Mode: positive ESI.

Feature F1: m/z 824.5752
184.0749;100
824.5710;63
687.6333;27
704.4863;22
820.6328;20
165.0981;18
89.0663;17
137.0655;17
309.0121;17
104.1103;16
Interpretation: Formula: undetermined. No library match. tR 505 s.

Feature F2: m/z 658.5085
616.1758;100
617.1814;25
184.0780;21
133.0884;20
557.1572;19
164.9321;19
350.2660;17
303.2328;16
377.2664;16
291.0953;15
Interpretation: Best ion formula, uncertain: C33H72NO11+. This spectrum alone may not be enough to confirm it. Some main peaks are unassigned, so the spectrum may be mixed. tR 482 s.

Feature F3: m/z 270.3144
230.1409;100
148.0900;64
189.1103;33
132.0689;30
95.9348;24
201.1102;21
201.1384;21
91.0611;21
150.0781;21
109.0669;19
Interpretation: Best ion formula, uncertain: C18H40N+. Some main peaks are unassigned, so the spectrum may be mixed. tR 772 s.

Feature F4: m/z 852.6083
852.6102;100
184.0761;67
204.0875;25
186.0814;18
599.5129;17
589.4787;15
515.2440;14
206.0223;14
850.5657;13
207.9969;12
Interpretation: Best ion formula, uncertain: C48H87NO9P+. tR 540 s.

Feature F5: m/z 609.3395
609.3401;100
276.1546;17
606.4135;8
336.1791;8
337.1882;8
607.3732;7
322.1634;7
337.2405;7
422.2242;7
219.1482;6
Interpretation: Formula: undetermined. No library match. tR 600 s.

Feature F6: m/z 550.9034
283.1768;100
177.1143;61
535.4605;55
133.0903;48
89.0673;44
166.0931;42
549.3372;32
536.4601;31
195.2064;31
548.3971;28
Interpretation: Formula: undetermined. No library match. tR 612 s.

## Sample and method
Source: Mus musculus
MS platform: maXis
Genotype: germ free
Sex: female
Method: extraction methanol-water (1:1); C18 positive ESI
Extract: methanol-water (1:1)
Health: healthy
Project: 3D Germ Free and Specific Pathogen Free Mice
Tags: mouse
